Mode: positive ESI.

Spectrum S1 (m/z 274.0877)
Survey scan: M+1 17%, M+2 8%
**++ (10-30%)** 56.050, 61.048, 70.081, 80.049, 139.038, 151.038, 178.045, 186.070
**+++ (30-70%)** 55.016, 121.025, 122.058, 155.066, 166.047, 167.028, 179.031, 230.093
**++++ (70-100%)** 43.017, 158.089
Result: Ion C11H16NO7+, likely [M+H-H2O]+ of C11H17NO8; structure open. This scan alone may not settle the call. Confidence 0.74. It comes off at 1.4 min. Collision energy 20.
Ranked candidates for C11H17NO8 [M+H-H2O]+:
0.36 5-N-Acetyl-2-deoxy-2,3-didehydro-neuraminic acid, CC(=O)NC1C(O)C=C(C(=O)O)OC1C(O)C(O)CO
0.64 something else
Peak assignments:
43.017 = C2H3O+
55.016 = C3H3O+
56.050 = C3H6N+
80.049 = C5H6N+
122.058 = C7H8NO+
139.038 = C7H7O3+
151.038 = C8H7O3+

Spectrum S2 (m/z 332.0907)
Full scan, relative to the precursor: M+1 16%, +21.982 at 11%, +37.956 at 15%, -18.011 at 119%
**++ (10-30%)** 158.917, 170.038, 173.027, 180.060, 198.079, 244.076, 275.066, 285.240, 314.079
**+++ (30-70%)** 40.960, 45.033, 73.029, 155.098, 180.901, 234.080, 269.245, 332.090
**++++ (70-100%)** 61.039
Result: Losses from the precursor: H2O to 314.079, C6H10O5 to 170.038. Small ions: 73.029 C3H5O2+, 45.033 C2H5O+. Formula: undetermined. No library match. It comes off at 1.4 min. Collision energy 20.

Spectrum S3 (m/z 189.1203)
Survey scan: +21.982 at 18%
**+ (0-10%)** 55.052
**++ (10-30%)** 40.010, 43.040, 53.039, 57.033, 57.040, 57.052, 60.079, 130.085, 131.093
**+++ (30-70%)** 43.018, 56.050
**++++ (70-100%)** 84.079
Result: Ion C8H17N2O3+, likely [M+H]+ of C8H16N2O3; structure open. Class: Carboxylic acids and derivatives. Confidence 0.76. It comes off at 1.4 min. Collision energy 20.
Ranked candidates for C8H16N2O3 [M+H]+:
0.39 N-alpha-acetyllysine, CC(=O)NC(CCCCN)C(=O)O
0.61 something else
Peak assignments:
43.018 = C2H3O+
53.039 = C4H5+
55.052 = C4H7+
56.050 = C3H6N+
57.033 = C3H5O+
60.079 = C3H10N+
84.079 = C5H10N+
130.085 = C6H12NO2+ loss of C2H5NO

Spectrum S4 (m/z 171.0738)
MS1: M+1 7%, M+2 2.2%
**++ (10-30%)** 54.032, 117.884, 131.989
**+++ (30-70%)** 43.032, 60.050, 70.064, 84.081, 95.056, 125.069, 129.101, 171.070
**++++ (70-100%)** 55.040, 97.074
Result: Losses from the precursor: CH2O2 to 125.069, C2H2O3 to 97.074. Small ions: 70.064 C4H8N+, 54.032 C3H4N+. Often a marker: 70.064 (proline immonium); isomers are possible. Formula: undetermined. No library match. It comes off at 1.4 min. Collision energy 20.

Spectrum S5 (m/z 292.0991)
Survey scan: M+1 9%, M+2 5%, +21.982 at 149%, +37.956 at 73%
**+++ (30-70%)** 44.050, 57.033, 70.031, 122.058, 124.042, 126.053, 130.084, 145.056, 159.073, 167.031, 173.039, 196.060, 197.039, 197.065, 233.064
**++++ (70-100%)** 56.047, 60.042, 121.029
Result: Best ion formula, uncertain: C11H18NO8+. Another ion of the same compound would help confirm this. Confidence 0.62. It comes off at 1.4 min. Collision energy 20.
Peak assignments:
44.050 = C2H6N+
56.047 = C3H6N+
57.033 = C3H5O+
60.042 = C2H6NO+
121.029 = C7H5O2+
122.058 = C7H8NO+
126.053 = C6H8NO2+
130.084 = C6H12NO2+
196.060 = C9H10NO4+ loss of C2H8O4
197.065 = C6H13O7+ loss of C5H5NO
233.064 = C9H13O7+ loss of C2H5NO

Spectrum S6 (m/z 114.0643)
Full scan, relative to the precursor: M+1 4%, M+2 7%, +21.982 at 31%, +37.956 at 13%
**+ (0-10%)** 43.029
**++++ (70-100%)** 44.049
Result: [M+H]+ of C4H7N3O, probably Creatinine, CN1CC(=O)NC1=N. Confidence 0.70. It comes off at 1.4 min. Collision energy 20.
Ranked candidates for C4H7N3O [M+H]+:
0.70 Creatinine, CN1CC(=O)NC1=N
0.30 something else
Peak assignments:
44.049 = C2H6N+ loss of C2H2N2O

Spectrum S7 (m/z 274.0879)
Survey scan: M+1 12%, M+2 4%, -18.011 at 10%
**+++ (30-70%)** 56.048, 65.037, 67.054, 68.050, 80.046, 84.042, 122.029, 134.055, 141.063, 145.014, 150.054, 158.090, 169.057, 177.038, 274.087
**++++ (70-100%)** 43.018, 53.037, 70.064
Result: Ion C11H16NO7+, likely [M+H-H2O]+ of C11H17NO8; structure open. This scan alone may not settle the call. Confidence 0.74. It comes off at 1.4 min. Collision energy 20.
Ranked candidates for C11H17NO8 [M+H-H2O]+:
0.36 5-N-Acetyl-2-deoxy-2,3-didehydro-neuraminic acid, CC(=O)NC1C(O)C=C(C(=O)O)OC1C(O)C(O)CO
0.64 something else
Peak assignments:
43.018 = C2H3O+
53.037 = C4H5+
56.048 = C3H6N+
65.037 = C5H5+
67.054 = C5H7+
68.050 = C4H6N+
70.064 = C4H8N+
84.042 = C4H6NO+
150.054 = C8H8NO2+
177.038 = C6H9O6+ loss of C5H7NO

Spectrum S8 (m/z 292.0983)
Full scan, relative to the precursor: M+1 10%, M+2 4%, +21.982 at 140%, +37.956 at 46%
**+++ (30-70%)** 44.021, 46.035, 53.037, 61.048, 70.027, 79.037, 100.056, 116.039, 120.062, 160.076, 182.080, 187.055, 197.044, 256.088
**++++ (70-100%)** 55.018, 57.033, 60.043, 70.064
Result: Small ions: 79.037 C2H7O3+, 70.064 C4H8N+, 70.027 C3H4NO+, 60.043 C2H6NO+, 57.033 C3H5O+, 55.018 C3H3O+. Often a marker: 70.064 (proline immonium); isomers are possible. Formula: undetermined. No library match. It comes off at 1.4 min. Collision energy 20.

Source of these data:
Organism: Homo sapiens
Instrument: Bruker TIMS tof MS
Run details: extract: untreated raw urine; material: urine; chromatography: Reversed phase; Bruker Intensity Solo 1.8 C18-2 (2.1 × 100 mm 1.8 μm 90 Å); sample source: Urine; factor: Metabolite peak Area
Dataset: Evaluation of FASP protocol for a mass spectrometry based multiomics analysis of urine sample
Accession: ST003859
